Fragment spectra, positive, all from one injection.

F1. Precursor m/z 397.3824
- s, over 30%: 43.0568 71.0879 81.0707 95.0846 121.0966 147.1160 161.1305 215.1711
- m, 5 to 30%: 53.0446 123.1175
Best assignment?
Fragments with one fitting formula: 147.1160 C11H15+, 121.0966 C4H13N2O2+, 95.0846 C7H11+. Formula: undetermined. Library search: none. Eluted at 5.4 min.

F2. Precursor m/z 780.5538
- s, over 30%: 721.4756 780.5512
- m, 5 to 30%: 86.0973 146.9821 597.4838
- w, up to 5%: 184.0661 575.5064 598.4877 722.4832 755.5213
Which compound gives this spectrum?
Tentatively the lipid PC 34:2 (C42H80NO8P, [M+Na]+). (p = 0.58). Eluted at 5.1 min.
Annotated peaks: 146.9821 C2H5NaO4P+; 575.5064 C40H65NO+•; 721.4756 C39H71NaO8P+; 780.5512 precursor

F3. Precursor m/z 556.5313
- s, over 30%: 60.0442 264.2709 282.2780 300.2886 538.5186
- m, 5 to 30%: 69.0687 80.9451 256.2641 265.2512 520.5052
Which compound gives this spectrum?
Tentatively the lipid Cer 34:0;O3 (C34H69NO4, [M+H]+). (p = 0.68). Eluted at 5.3 min.
Annotated peaks: 60.0442 C2H6NO+; 69.0687 C5H9+; 265.2512 C18H33O+; 282.2780 C18H36NO+; 300.2886 C18H38NO2+; 520.5052 C34H66NO2+; 538.5186 C34H68NO3+

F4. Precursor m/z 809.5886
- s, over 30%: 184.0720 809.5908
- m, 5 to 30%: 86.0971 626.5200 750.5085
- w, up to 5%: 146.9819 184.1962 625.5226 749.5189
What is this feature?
Ion formula probably C44H84NNaO8P+. What was isolated is the M+1 isotope of that ion. (p = 0.73). Eluted at 5.7 min.

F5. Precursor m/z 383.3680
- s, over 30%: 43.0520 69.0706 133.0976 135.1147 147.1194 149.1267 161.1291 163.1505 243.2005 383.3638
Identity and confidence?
Ion formula probably C28H47+. Some main peaks are unassigned, so the spectrum may be mixed. Eluted at 5.2 min.

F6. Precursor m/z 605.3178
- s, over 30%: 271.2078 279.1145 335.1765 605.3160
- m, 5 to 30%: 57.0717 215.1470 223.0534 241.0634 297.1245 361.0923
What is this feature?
[M+H]+ of C33H50O6P2, probably Bis (2,4-di-tert-butylphenyl) pentaerythritol diphosphite, CC(C)(C)c1ccc(OP2OCC3(CO2)COP(Oc2ccc(C(C)(C)C)cc2C(C)(C)C)OC3)c(C(C)(C)C)c1. (p = 0.74). Eluted at 5.3 min.
Chance of each structure for C33H50O6P2 [M+H]+: 0.74 Bis (2,4-di-tert-butylphenyl) pentaerythritol diphosphite, CC(C)(C)c1ccc(OP2OCC3(CO2)COP(Oc2ccc(C(C)(C)C)cc2C(C)(C)C)OC3)c(C(C)(C)C)c1; 0.26 other
Annotated peaks: 279.1145 C15H20O3P+; 335.1765 C19H28O3P+; 605.3160 precursor

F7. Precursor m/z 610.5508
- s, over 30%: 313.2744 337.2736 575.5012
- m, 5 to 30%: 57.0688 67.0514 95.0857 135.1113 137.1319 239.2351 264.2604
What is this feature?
Fragments with one fitting formula: 137.1319 C10H17+, 95.0857 C7H11+. Formula: undetermined. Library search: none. Eluted at 6.5 min.

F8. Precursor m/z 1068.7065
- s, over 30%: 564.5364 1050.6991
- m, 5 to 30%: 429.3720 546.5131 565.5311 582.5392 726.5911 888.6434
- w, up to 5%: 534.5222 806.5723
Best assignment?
Ion formula probably C54H102NO19+. Some main peaks are unassigned, so the spectrum may be mixed. Eluted at 5.2 min.

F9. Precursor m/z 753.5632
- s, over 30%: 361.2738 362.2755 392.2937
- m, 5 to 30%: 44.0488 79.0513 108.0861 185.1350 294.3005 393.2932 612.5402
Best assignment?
Losses from the precursor: C2H8NO4P to 612.5402. Fragments with one fitting formula: 44.0488 C2H6N+. Formula: undetermined. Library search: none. Eluted at 6.2 min.

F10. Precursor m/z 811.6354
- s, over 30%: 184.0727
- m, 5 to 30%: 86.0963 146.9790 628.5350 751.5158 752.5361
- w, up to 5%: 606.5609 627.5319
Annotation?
Tentatively the lipid SM 41:4;O3 (C46H87N2O7P, [M+H]+). (p = 0.57). Eluted at 6.2 min.
Annotated peaks: 86.0963 C5H12N+; 184.0727 C5H15NO4P+

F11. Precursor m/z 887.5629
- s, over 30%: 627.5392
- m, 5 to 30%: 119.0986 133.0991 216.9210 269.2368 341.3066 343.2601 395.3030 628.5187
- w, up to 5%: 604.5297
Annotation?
Ion formula probably C47H84O13P+. Eluted at 5.0 min.

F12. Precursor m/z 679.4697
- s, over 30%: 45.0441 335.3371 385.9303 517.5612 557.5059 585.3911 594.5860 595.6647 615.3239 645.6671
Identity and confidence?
Ion formula probably C41H68KO5+. Another ion of the same compound would help confirm this. Some main peaks are unassigned, so the spectrum may be mixed. Eluted at 5.8 min.

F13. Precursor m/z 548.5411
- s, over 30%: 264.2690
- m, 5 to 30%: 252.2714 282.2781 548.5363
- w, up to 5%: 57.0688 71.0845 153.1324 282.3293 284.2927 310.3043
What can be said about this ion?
Composition C36H70NO2+; not identified further. A better scan would help confirm this. Eluted at 6.4 min.

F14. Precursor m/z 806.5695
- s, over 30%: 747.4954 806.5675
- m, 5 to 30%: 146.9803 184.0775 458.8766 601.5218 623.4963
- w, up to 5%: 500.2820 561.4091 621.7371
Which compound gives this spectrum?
Probably PC 38:6, C46H80NO8P, as [M+H]+. (p = 0.74). Eluted at 5.3 min.
Annotated peaks: 601.5218 C42H67NO+•; 623.4963 C34H72O7P+; 747.4954 C43H72O8P+; 806.5675 precursor

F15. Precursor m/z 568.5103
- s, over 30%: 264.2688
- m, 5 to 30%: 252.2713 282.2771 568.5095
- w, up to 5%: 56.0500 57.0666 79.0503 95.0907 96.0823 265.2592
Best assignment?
Probably Cer 38:5;O2, C38H67NO3, as [M+H-H2O]+. (p = 0.76). Eluted at 5.2 min.
Annotated peaks: 264.2688 C18H34N+; 282.2771 C18H36NO+; 568.5095 precursor

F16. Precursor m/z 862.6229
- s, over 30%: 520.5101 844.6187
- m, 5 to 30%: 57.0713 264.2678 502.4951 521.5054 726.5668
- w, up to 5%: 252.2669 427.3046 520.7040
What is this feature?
Ion formula probably C46H88NO13+. A better scan would help confirm this. Eluted at 4.8 min.

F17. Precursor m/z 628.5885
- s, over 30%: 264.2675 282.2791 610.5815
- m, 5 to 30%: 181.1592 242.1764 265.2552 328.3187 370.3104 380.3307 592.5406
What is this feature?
Ion formula probably C38H78NO5+. Eluted at 6.4 min.

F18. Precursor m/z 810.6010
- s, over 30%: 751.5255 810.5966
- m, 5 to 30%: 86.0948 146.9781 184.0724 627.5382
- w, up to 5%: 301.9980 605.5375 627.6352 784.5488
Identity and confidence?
Tentatively the lipid PC 38:4 (C46H84NO8P, [M+H]+). A better scan would help confirm this. (p = 0.64). Eluted at 6.2 min.
Annotated peaks: 184.0724 C5H15NO4P+; 751.5255 C43H76O8P+; 810.5966 precursor

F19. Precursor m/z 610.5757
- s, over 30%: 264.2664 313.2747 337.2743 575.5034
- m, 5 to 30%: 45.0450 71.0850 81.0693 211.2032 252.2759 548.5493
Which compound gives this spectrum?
Ion formula probably C38H76NO4+. Another ion of the same compound would help confirm this. Some main peaks are unassigned, so the spectrum may be mixed. Eluted at 6.4 min.

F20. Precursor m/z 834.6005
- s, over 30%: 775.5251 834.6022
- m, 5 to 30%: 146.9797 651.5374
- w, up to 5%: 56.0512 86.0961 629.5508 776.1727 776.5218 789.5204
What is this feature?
Fragments with one fitting formula: 86.0961 C5H12N+. Formula: undetermined. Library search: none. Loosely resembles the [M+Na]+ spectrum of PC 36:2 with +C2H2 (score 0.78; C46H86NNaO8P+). Eluted at 5.9 min.

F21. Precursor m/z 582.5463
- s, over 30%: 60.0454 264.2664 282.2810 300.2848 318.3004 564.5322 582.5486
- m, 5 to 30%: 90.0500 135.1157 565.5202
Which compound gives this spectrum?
Likely formula C36H71NO4 ([M+H]+, ion C36H72NO4+). A better scan would help confirm this. (p = 0.91). Eluted at 5.4 min.
Annotated peaks: 135.1157 C10H15+; 264.2664 C18H34N+; 318.3004 C18H40NO3+; 564.5322 C36H70NO3+; 582.5486 precursor

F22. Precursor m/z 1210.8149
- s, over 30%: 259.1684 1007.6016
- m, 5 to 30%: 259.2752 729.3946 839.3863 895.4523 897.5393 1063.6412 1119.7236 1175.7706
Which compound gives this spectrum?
Ion formula probably C61H109N11NaO12+. (p = 0.56). Eluted at 4.8 min.
Annotated peaks: 259.1684 C17H23O2+; 1007.6016 C52H84N6NaO12+

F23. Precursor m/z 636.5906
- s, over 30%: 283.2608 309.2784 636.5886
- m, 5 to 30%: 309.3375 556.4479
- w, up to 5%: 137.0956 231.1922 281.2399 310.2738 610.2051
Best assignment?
Likely formula C40H78NO4 ([M]+, ion C40H78NO4+). Eluted at 5.1 min.

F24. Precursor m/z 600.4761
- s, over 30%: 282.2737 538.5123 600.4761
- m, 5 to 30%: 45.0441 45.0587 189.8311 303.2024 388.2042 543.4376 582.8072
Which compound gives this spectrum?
Composition C36H67KNO3+; not identified further. Another ion of the same compound would help confirm this. Eluted at 5.3 min.

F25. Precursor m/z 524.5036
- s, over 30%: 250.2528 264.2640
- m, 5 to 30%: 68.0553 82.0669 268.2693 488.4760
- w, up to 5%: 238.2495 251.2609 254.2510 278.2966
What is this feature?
Probably Cer 33:1;O2, C33H65NO3, as [M+H]+. A better scan would help confirm this. (p = 0.79). Eluted at 5.4 min.
Annotated peaks: 250.2528 C17H32N+

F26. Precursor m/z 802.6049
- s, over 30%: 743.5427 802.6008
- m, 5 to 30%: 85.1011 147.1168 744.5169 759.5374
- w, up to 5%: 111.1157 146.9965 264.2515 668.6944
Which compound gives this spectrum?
Fragments with one fitting formula: 147.1168 C11H15+, 111.1157 C8H15+, 85.1011 C6H13+. Formula: undetermined. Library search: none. Eluted at 6.3 min.

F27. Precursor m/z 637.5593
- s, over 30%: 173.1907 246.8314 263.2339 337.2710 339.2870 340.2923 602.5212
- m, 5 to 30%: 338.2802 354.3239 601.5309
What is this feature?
Ion formula probably C39H74NO5+. What was isolated is the M+1 isotope of that ion. Eluted at 6.5 min.

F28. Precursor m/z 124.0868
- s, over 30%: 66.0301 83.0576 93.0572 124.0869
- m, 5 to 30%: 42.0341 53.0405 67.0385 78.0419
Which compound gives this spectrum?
Ion formula probably C6H10N3+. Some main peaks are unassigned, so the spectrum may be mixed. Eluted at 6.6 min.

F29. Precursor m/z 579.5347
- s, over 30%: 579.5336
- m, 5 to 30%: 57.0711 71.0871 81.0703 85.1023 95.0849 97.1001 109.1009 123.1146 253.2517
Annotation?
Fragments with one fitting formula: 109.1009 C8H13+, 95.0849 C7H11+. Formula: undetermined. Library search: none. Eluted at 5.6 min.

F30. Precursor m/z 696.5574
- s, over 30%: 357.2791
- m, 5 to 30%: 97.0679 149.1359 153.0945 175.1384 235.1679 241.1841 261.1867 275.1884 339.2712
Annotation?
Ion formula probably C44H74NO5+. (p = 0.78). Eluted at 4.8 min.
Annotated peaks: 235.1679 C15H23O2+; 357.2791 C24H37O2+

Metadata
Source: Canis lupus familiaris
Study design: Primary metabolites were profiled in dog gastrointestinal tract contents from four sites: duodenum, ileum, colon and rectum. Samples came from six dogs euthanized for unrelated reasons.
Material: ileum contents (pooled)
Method: LC-QTOF CSH column, positive mode, MS/MS
Title: Metabolomics Workbench ST000328 - GNPS - Primary metabolites at different points along dog gastrointestinal tract (CSH chromatography)
Tags: Metabolomics Workbench, ST000328, Metabolomics
Repository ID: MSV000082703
